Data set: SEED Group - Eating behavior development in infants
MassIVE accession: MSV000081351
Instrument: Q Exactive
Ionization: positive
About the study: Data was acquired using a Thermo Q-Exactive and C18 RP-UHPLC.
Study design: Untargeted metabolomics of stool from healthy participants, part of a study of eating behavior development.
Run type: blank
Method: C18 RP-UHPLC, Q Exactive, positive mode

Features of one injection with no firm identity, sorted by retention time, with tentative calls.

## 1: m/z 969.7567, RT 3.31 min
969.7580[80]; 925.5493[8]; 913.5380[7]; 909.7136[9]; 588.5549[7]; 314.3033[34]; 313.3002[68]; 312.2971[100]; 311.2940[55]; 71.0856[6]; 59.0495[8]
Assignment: Small ions: 71.0856 C5H11+, 59.0495 C3H7O+.

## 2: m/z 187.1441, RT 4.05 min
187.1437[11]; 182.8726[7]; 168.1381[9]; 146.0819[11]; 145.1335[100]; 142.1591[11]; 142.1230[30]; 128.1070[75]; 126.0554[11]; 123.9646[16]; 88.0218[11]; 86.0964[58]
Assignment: C9H19N2O2+; most likely C9H18N2O2 as [M+H]+. No structure assigned. Likely class: Carboxylic acids and derivatives.
Peak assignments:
187.1437: C9H19N2O2+ (precursor)
145.1335: C7H17N2O+
142.1230: C8H16NO+
128.1070: C7H14NO+
86.0964: C5H12N+
Chance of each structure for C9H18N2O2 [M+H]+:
N-(5-acetamidopentyl)acetamide, CC(=O)NCCCCCNC(C)=O (0.23)
not listed (0.77)

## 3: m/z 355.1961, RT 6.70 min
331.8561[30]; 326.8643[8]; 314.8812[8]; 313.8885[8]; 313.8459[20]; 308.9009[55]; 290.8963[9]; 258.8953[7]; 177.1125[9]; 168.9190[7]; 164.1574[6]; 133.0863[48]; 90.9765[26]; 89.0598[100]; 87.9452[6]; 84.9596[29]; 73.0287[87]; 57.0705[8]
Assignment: C15H31O9+; most likely C15H30O9 as [M+H]+. No structure assigned.
Peak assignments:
177.1125: C8H17O4+
133.0863: C6H13O3+
89.0598: C4H9O2+
73.0287: C3H5O2+
57.0705: C4H9+
Chance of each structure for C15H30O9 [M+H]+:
O=C(O)CCOCCOCCOCCOCCOCCOCCO (0.22)
O=COCCOCCOCCOCCOCCOCCOCCO (in silico) (0.12)
not listed (0.66)

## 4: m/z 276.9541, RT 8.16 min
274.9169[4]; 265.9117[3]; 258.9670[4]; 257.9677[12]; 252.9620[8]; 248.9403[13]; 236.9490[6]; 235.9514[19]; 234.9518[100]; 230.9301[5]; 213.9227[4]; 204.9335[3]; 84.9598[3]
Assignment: Reads as inorganic or metal-containing ion.

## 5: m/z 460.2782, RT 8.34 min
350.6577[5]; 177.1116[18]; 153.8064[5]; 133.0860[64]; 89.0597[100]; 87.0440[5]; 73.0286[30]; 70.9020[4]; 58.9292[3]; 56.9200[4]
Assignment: Small ions: 133.0860 C6H13O3+, 89.0597 C4H9O2+, 87.0440 C4H7O2+, 73.0286 C3H5O2+. Often a marker: 133.0860 (polyethylene glycol unit), 89.0597 (polyethylene glycol unit); isomers are possible. Formula candidates: C23H39N3NaO5+ 0.17.
